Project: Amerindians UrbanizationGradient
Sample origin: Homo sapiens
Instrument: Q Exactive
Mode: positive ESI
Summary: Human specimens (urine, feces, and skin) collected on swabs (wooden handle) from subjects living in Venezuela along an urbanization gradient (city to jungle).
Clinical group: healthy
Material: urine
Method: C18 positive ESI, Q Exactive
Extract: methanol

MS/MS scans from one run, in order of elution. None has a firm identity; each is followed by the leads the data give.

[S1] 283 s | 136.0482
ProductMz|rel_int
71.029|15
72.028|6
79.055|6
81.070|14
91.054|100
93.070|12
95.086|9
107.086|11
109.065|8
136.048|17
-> Low-mass fragments fit 81.070 C6H9+.

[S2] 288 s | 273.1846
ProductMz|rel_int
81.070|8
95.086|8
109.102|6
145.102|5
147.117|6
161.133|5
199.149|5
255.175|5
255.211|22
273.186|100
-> Tentative composition C18H25O2+.
Assigned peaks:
  m/z 81.070 C6H9+
  m/z 95.086 C7H11+
  m/z 109.102 C8H13+
  m/z 145.102 C11H13+
  m/z 147.117 C11H15+
  m/z 161.133 C12H17+
  m/z 199.149 C15H19+ (C3H6O2 lost)
  m/z 255.175 C18H23O+ (H2O lost)
  m/z 273.186 C18H25O2+ (precursor)

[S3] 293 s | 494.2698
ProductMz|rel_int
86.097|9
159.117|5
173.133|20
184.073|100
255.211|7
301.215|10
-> Low-mass fragments fit 173.133 C13H17+, 159.117 C12H15+, 86.097 C5H12N+.
